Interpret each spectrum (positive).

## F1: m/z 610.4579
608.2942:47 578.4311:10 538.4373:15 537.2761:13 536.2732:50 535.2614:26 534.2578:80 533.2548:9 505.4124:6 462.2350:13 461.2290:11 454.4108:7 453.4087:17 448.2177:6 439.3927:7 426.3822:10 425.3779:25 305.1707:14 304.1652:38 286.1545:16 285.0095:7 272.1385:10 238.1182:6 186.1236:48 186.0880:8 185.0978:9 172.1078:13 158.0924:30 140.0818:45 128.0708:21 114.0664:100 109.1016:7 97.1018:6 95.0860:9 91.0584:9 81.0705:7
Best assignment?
Fragments with one fitting formula: 158.0924 C6H12N3O2+, 140.0818 C6H10N3O+, 114.0664 C4H8N3O+, 109.1016 C8H13+, 97.1018 C7H13+, 95.0860 C7H11+, 81.0705 C6H9+. No formula scored well. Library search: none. RT 19.2 min.

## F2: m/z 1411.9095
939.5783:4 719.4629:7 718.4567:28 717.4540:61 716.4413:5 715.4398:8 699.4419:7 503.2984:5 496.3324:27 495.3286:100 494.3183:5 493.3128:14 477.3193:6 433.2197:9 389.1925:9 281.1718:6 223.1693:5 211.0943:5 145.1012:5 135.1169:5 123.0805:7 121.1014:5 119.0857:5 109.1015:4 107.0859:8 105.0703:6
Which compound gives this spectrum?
Fragments with one fitting formula: 145.1012 C11H13+, 119.0857 C9H11+, 107.0859 C8H11+, 105.0703 C8H9+. No formula scored well. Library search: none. RT 19.1 min.

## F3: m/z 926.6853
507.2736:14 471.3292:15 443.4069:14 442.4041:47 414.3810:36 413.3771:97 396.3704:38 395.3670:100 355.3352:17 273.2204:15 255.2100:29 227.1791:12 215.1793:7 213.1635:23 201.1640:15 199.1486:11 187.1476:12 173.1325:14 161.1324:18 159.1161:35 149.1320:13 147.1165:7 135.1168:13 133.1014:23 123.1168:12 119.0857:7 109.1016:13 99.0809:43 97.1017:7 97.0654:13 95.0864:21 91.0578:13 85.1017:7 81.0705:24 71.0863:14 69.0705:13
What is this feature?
Fragments with one fitting formula: 173.1325 C13H17+, 161.1324 C12H17+, 135.1168 C10H15+, 133.1014 C10H13+, 123.1168 C9H15+, 119.0857 C9H11+, 109.1016 C8H13+, 99.0809 C6H11O+, 97.1017 C7H13+, 97.0654 C6H9O+, 95.0864 C7H11+, 85.1017 C6H13+, 81.0705 C6H9+, 71.0863 C5H11+, 69.0705 C5H9+. No formula scored well. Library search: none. RT 19.2 min.

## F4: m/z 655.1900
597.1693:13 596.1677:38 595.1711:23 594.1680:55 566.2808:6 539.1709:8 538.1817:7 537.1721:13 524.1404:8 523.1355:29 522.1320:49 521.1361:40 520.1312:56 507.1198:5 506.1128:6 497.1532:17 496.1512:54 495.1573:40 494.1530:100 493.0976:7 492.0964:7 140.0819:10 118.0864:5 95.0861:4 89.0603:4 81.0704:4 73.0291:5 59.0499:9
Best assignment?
Fragments with one fitting formula: 140.0819 C6H10N3O+, 59.0499 C3H7O+. No formula scored well. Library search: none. RT 19.1 min.

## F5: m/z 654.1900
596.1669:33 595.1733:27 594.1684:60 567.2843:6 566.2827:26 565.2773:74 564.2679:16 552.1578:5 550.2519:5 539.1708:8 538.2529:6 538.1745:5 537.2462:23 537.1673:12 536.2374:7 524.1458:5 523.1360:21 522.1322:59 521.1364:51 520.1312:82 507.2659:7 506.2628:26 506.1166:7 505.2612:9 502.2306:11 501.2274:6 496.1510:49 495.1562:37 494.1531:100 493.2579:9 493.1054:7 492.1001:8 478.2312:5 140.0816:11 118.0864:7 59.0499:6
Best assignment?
Fragments with one fitting formula: 118.0864 C5H12NO2+, 59.0499 C3H7O+. No formula scored well. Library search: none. RT 19.2 min.

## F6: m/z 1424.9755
717.4548:41 495.3287:100[C35H43O2+] 263.2003:23 223.1689:97 191.1431:22[C13H19O+] 187.1481:27[C14H19+] 185.1323:23[C14H17+] 183.1379:29[C11H19O2+] 175.1484:26[C13H19+] 173.1324:37[C13H17+] 171.1168:25[C13H15+] 163.1116:29[C11H15O+] 161.1324:46[C12H17+] 159.1167:51[C12H15+] 157.1011:21[C12H13+] 155.1065:33[C9H15O2+] 151.1117:24[C10H15O+] 149.1324:39[C11H17+] 147.1168:54[C11H15+] 145.1011:65[C11H13+] 143.0854:27[C11H11+] 137.0960:25[C9H13O+] 135.1168:43[C10H15+] 133.1013:47[C10H13+] 131.0857:28[C10H11+] 125.0962:40[C8H13O+] 123.1170:21[C9H15+] 123.0806:84[C8H11O+] 121.1013:50[C9H13+] 119.0858:49[C9H11+] 111.0805:23[C7H11O+] 109.1014:56[C8H13+] 109.0650:28[C7H9O+] 107.0859:81[C8H11+] 105.0702:54[C8H9+] 99.0808:31[C6H11O+]
Annotation?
Best ion formula, uncertain: C78H138NO21+. Confidence 0.55. RT 19.1 min.

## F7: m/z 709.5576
709.5591:100[precursor] 640.6978:5 426.8610:4 419.3396:5[C23H47O6+] 157.1007:5 149.1324:5[C11H17+] 147.1165:6[C11H15+] 145.1010:8[C11H13+] 135.1167:6[C10H15+] 133.1008:6[C10H13+] 131.0851:5[C10H11+] 126.8782:4 125.0963:4[C8H13O+] 123.1165:7[C9H15+] 123.0807:6[C8H11O+] 121.1013:16[C9H13+] 119.0858:8[C9H11+] 115.0868:6 109.1012:17[C8H13+] 107.0857:23[C8H11+] 105.0704:8[C8H9+] 97.0653:7[C6H9O+] 95.0859:16[C7H11+] 95.0497:5[C6H7O+] 93.0702:15[C7H9+] 91.0548:5[C7H7+] 85.0653:6[C5H9O+] 83.0860:4[C6H11+] 81.0704:30[C6H9+] 79.0550:4[C6H7+] 73.0291:27[C3H5O2+] 69.0707:17[C5H9+] 69.0455:4 67.0547:4[C5H7+] 59.0497:4[C3H7O+] 57.0706:5[C4H9+]
Best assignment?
C40H78NaO8+; most likely C40H78O8 as [M+Na]+. No structure assigned. This ion alone may not settle the call. Confidence 0.77. RT 19.0 min.

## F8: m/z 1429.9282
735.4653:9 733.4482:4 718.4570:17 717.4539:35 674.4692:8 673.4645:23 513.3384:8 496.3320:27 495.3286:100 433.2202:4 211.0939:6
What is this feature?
Best ion formula, uncertain: C78H134NaO21+. RT 19.2 min.

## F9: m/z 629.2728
541.2484:9 540.2442:41 539.2415:100 524.2175:5[C29H31N3NaO5+] 511.2041:5 510.2026:14 204.0431:5[C12H7NNaO+] 144.1021:4[C7H14NO2+]
Identity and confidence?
C36H38N4NaO5+; most likely C36H38N4O5 as [M+Na]+. No structure assigned. Confidence 0.73. RT 19.2 min.

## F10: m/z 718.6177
371.2791:15[C21H39O5+] 309.2924:7 241.1589:9[C17H21O+] 187.1467:5 177.1270:7 153.0547:9[C8H9O3+] 149.1318:5 137.1325:7[C10H17+] 133.1012:8[C10H13+] 123.1170:21[C9H15+] 121.1018:5[C9H13+] 121.0652:7[C8H9O+] 115.0390:22[C5H7O3+] 111.1171:16[C8H15+] 109.1014:54[C8H13+] 107.0860:17[C8H11+] 97.1016:25[C7H13+] 97.0650:7[C6H9O+] 97.0289:83[C5H5O2+] 95.0860:74[C7H11+] 93.0703:5[C7H9+] 92.1123:13 89.0600:6 87.0445:16[C4H7O2+] 85.1016:49[C6H13+] 83.0861:47[C6H11+] 81.0706:52[C6H9+] 73.0292:8[C3H5O2+] 71.0863:88[C5H11+] 69.0706:32[C5H9+] 69.0455:15 69.0342:44[C4H5O+] 67.0550:28[C5H7+] 57.0707:100[C4H9+] 57.0344:32[C3H5O+] 55.0549:6[C4H7+]
Best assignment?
Best ion formula, uncertain: C41H84NO8+. Confidence 0.79. RT 19.1 min.

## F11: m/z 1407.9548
495.3280:26[C35H43O2+] 223.1689:76 191.1427:20 187.1481:28[C14H19+] 185.1323:22[C14H17+] 183.1379:27[C11H19O2+] 175.1482:25[C13H19+] 173.1322:35[C13H17+] 171.1164:26 169.1011:20[C13H13+] 165.1276:24[C11H17O+] 163.1116:30[C11H15O+] 161.1324:44[C12H17+] 159.1167:53[C12H15+] 157.1009:26[C12H13+] 155.1064:27[C9H15O2+] 149.1324:38[C11H17+] 149.0962:20[C10H13O+] 147.1167:57[C11H15+] 145.1011:76[C11H13+] 143.0855:30[C11H11+] 137.0961:26[C9H13O+] 135.1167:48[C10H15+] 133.1013:52[C10H13+] 131.0858:35[C10H11+] 125.0961:42[C8H13O+] 123.0806:88[C8H11O+] 121.1014:57[C9H13+] 119.0858:56[C9H11+] 111.0809:23[C7H11O+] 109.1015:60[C8H13+] 109.0651:24[C7H9O+] 107.0859:100[C8H11+] 105.0703:73[C8H9+] 99.0809:31[C6H11O+] 97.0653:59[C6H9O+]
Best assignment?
Best ion formula, uncertain: C78H135O21+. This ion alone may not settle the call. Confidence 0.66. RT 19.1 min.

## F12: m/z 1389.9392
223.1688:100 205.1586:22[C14H21O+] 191.1431:29[C13H19O+] 187.1477:37 185.1325:21[C14H17+] 183.1376:26 175.1481:29[C13H19+] 173.1324:36[C13H17+] 171.1166:28[C13H15+] 169.1012:25[C13H13+] 165.1272:21[C11H17O+] 163.1116:24[C11H15O+] 161.1322:47[C12H17+] 159.1167:55[C12H15+] 157.1009:28[C12H13+] 155.1063:31[C9H15O2+] 151.1117:22[C10H15O+] 149.1325:43[C11H17+] 147.1166:57[C11H15+] 145.1011:73[C11H13+] 143.0854:33[C11H11+] 137.0962:25[C9H13O+] 135.1168:56[C10H15+] 133.1012:59[C10H13+] 131.0856:38[C10H11+] 125.0961:36[C8H13O+] 123.0806:89[C8H11O+] 121.1013:58[C9H13+] 119.0857:65[C9H11+] 111.0807:30[C7H11O+] 109.1014:51[C8H13+] 109.0650:26[C7H9O+] 107.0858:99[C8H11+] 105.0702:64[C8H9+] 99.0808:29[C6H11O+] 97.0652:74[C6H9O+]
What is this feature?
Best ion formula, uncertain: C78H133O20+. Confidence 0.81. RT 19.2 min.

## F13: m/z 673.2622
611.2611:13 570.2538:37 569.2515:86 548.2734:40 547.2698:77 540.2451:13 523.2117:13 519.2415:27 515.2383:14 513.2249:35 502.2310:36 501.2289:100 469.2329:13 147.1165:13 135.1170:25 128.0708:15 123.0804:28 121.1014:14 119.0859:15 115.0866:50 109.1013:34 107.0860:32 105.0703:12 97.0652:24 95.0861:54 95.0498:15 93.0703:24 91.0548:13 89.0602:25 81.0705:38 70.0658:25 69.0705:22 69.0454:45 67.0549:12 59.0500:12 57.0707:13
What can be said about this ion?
Fragments with one fitting formula: 135.1170 C10H15+, 121.1014 C9H13+, 119.0859 C9H11+, 115.0866 C5H11N2O+, 109.1013 C8H13+, 107.0860 C8H11+, 105.0703 C8H9+, 97.0652 C6H9O+, 95.0861 C7H11+, 95.0498 C6H7O+, 93.0703 C7H9+, 91.0548 C7H7+, 89.0602 C4H9O2+, 81.0705 C6H9+, 70.0658 C4H8N+, 69.0705 C5H9+, 69.0454 C3H5N2+, 67.0549 C5H7+, 59.0500 C3H7O+, 57.0707 C4H9+. Commonly read as 89.0602 (polyethylene glycol unit), 70.0658 (proline immonium), though other structures fit. No formula scored well. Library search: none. RT 19.2 min.

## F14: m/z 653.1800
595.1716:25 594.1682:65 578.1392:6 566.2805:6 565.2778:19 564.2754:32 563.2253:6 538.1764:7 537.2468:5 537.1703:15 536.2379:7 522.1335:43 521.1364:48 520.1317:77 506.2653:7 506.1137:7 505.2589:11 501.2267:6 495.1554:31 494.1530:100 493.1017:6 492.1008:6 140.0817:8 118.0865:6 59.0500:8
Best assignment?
Fragments with one fitting formula: 140.0817 C6H10N3O+, 118.0865 C5H12NO2+, 59.0500 C3H7O+. No formula scored well. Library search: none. RT 19.1 min.

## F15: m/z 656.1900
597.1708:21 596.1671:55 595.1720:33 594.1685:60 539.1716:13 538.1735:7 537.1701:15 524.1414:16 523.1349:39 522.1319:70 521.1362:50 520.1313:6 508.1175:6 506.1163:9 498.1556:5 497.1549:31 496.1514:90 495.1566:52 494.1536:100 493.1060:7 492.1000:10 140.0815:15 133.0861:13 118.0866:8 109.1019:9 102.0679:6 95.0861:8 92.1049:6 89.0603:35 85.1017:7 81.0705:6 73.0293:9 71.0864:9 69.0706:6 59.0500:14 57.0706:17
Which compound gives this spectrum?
Fragments with one fitting formula: 118.0866 C5H12NO2+, 109.1019 C8H13+, 95.0861 C7H11+, 89.0603 C4H9O2+, 85.1017 C6H13+, 81.0705 C6H9+, 73.0293 C3H5O2+, 71.0864 C5H11+, 69.0706 C5H9+, 59.0500 C3H7O+, 57.0706 C4H9+. Commonly read as 89.0603 (polyethylene glycol unit), though other structures fit. No formula scored well. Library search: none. RT 19.1 min.

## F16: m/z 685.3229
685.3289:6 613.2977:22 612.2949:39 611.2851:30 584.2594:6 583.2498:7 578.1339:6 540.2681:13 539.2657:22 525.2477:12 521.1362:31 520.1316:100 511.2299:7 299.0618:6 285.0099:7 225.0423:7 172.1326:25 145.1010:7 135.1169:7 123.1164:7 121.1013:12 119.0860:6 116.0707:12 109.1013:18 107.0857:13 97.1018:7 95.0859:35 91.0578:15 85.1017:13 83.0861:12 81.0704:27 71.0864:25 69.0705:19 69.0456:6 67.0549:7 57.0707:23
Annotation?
Precursor loses C6H10O4 to 539.2657. Fragments with one fitting formula: 135.1169 C10H15+, 121.1013 C9H13+, 119.0860 C9H11+, 116.0707 C5H10NO2+, 109.1013 C8H13+, 107.0857 C8H11+, 97.1018 C7H13+, 95.0859 C7H11+, 85.1017 C6H13+, 83.0861 C6H11+, 81.0704 C6H9+, 71.0864 C5H11+, 69.0705 C5H9+, 69.0456 C3H5N2+, 67.0549 C5H7+, 57.0707 C4H9+. No formula scored well. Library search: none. RT 19.1 min.

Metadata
Source: Theonella swinhoei
Instrument: Q Exactive
Preparation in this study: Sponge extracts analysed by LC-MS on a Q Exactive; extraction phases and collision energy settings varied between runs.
Material: sponge tissue
Study: Theonella swinhoei (white chemotype)
MassIVE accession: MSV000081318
